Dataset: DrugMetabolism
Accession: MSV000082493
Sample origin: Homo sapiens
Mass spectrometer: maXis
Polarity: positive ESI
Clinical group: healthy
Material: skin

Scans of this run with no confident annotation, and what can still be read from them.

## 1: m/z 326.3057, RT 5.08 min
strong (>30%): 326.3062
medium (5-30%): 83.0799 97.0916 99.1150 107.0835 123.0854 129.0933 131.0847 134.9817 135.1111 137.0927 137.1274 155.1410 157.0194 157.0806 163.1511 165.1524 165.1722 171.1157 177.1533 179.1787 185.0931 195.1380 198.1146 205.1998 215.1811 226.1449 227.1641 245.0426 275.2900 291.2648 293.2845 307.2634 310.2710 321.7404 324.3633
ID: Ion formula probably C20H40NO2+.

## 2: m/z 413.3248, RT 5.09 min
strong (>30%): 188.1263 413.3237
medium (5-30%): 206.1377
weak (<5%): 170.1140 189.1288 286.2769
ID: Ion formula probably C22H46NaO5+. This ion alone may not settle the call.

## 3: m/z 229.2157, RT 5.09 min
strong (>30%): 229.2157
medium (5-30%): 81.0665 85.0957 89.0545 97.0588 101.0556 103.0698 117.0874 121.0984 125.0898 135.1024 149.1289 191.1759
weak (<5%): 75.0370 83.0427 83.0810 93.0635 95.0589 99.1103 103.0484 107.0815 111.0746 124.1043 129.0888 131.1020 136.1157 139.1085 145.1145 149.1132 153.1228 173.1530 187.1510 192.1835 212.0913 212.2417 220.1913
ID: Neutral losses: C4H8 to 173.1530. Ion formula C14H29O2+; adduct and structure open. A better scan would help confirm this.

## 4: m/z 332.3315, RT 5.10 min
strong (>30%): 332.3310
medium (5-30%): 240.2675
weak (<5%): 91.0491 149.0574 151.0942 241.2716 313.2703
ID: [M]+ of C23H42N; probably Benzyl-dimethyl-tetradecylammonium, CCCCCCCCCCCCCC[N+](C)(C)Cc1ccccc1 or a near isomer. Likely class: Benzene and substituted derivatives. A better scan would help confirm this. Estimated probability 0.77.
Possible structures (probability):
Benzyl-dimethyl-tetradecylammonium, CCCCCCCCCCCCCC[N+](C)(C)Cc1ccccc1 as [M]+ (39%)
N-benzylhexadecan-1-amine, CCCCCCCCCCCCCCCCNCc1ccccc1 as [M+H]+ (4%)
Piptamine(antibiotic), CCCCCCCCCCCCCCCN(C)Cc1ccccc1 as [M+H]+ (4%)
benzyl-dodecyl-diethylazanium, CCCCCCCCCCCC[N+](CC)(CC)Cc1ccccc1 as [M]+ (3%)
other (50%)

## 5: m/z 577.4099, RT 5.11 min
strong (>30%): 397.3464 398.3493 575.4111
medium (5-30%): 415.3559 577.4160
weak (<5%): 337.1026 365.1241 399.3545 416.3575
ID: Neutral losses: C6H12O6 to 397.3464. Ion formula probably C34H57O7+. A better scan would help confirm this. Estimated probability 0.78.
Possible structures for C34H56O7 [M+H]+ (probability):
CC1CCC2(CC3CC4C5CCC6CC(OC7OC(CO)C(O)C(O)C7O)CCC6(C)C5CCC4(C)C3C2C)OC1 (16%)
CC(C)C(C)CCC(C)C1CCC2C3CC=C4CC(OC5OC(CO)C(O)C(O)C5O)CCC4(C)C3C(=O)CC12C (10%)
other (74%)

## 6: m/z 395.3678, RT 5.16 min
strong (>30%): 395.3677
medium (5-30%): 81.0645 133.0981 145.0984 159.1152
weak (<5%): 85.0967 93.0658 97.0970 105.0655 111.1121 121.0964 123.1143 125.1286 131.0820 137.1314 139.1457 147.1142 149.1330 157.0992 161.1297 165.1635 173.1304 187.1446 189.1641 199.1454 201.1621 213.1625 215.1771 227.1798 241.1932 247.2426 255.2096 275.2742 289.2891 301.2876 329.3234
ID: Fragments: 275.2742 C20H35+, 255.2096 C19H27+, 173.1304 C13H17+, 159.1152 C12H15+. Ion formula probably C29H47+.

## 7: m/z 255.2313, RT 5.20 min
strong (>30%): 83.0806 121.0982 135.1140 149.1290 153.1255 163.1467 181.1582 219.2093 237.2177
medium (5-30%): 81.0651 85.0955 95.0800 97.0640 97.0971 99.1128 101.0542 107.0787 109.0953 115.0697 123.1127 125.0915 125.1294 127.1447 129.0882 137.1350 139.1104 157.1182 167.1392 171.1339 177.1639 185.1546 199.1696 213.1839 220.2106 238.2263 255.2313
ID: Neutral losses: 2 H2O to 219.2093. Ion formula C16H31O2+; adduct and structure open. A better scan would help confirm this. Some main peaks are unassigned, so the spectrum may be mixed.

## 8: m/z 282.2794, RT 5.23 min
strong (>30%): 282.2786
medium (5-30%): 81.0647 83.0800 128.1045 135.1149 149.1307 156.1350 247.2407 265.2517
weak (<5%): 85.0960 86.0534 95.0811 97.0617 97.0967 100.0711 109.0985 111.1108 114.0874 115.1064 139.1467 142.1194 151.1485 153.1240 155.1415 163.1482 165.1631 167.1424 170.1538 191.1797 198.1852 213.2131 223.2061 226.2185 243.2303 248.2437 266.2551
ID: Neutral losses: NH3 to 265.2517, H2O + NH3 to 247.2407. Fragment formulas: 265.2517 C18H33O+, 247.2407 C18H31+, 149.1307 C11H17+. A weak lead: FA 18:1 amide, C18H35NO, [M+H]+.

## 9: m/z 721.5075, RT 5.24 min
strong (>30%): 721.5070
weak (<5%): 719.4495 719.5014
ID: Ion formula C36H74NaO12+; adduct and structure open. This ion alone may not settle the call.

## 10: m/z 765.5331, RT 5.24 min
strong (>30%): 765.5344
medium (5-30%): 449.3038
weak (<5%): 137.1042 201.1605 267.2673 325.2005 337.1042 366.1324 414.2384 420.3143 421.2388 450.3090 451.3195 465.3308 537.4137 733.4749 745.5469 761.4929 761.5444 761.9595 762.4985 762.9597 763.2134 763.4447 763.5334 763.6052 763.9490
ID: Ion formula probably C38H78NaO13+. This ion alone may not settle the call.

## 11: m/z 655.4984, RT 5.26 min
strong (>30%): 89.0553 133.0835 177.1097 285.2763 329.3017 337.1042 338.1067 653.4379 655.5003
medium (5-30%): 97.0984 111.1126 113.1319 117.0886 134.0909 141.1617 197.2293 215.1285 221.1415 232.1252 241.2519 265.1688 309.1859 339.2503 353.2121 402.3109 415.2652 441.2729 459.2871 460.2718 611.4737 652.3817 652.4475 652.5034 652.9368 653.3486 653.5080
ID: Ion formula probably C34H71O11+. A better scan would help confirm this.

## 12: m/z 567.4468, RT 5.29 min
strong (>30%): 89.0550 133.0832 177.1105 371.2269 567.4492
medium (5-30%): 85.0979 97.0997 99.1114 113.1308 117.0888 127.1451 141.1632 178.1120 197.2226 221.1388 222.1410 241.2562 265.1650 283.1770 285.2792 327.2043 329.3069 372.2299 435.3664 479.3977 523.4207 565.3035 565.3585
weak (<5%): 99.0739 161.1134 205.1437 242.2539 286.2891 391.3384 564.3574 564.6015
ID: Ion formula C30H63O9+; adduct and structure open. A better scan would help confirm this.

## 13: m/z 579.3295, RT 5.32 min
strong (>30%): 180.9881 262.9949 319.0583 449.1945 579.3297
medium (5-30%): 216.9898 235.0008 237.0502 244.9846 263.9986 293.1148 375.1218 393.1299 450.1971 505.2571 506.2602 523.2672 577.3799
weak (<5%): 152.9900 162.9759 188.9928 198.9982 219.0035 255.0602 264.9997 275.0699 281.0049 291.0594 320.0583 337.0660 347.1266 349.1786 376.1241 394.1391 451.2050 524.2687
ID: Neutral losses: C4H8 to 523.2672. Fragment formulas: 449.1945 C20H34O9P+, 180.9881 C4H6O6P+. Ion formula probably C28H52O10P+. Estimated probability 0.67.

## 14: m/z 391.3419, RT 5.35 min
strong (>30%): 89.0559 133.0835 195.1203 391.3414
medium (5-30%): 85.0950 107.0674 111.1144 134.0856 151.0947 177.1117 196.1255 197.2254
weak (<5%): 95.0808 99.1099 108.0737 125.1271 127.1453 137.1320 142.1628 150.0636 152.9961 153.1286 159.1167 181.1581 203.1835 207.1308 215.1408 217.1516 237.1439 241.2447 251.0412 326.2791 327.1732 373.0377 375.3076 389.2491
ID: Ion C22H47O5+, likely [M+H]+ of C22H46O5; structure open. A better scan would help confirm this. Estimated probability 0.83.
Possible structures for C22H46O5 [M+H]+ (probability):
2-[2-[2-(2-tetradecoxyethoxy)ethoxy]ethoxy]ethanol, CCCCCCCCCCCCCCOCCOCCOCCOCCO (31%)
2-[2-[2-(2-tetradecan-6-yloxyethoxy)ethoxy]ethoxy]ethanol, CCCCCCCCC(CCCCC)OCCOCCOCCOCCO (7%)
2-[2-[2-(2-tetradecan-7-yloxyethoxy)ethoxy]ethoxy]ethanol, CCCCCCCC(CCCCCC)OCCOCCOCCOCCO (5%)
2-[2-[2-(2-tetradecan-4-yloxyethoxy)ethoxy]ethoxy]ethanol, CCCCCCCCCCC(CCC)OCCOCCOCCOCCO (3%)
other (54%)

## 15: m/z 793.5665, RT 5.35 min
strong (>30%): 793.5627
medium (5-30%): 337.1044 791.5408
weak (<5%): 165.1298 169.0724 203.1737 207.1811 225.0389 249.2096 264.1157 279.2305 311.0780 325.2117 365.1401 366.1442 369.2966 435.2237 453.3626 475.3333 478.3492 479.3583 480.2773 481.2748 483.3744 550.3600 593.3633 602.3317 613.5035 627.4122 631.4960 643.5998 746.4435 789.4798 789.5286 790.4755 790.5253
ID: Neutral losses: C6H12O6 to 613.5035. Ion formula probably C40H82NaO13+. This ion alone may not settle the call.

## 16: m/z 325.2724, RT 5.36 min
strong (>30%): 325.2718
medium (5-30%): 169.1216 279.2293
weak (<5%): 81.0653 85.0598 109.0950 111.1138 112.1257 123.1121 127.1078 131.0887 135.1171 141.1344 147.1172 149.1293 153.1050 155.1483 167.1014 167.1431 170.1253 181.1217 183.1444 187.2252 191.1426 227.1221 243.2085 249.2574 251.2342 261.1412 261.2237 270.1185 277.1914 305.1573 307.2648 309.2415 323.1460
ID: Neutral losses: C2H6O to 279.2293. Assigned ions: 307.2648 C20H35O2+, 279.2293 C18H31O2+, 169.1216 C10H17O2+. Ion formula probably C20H37O3+.
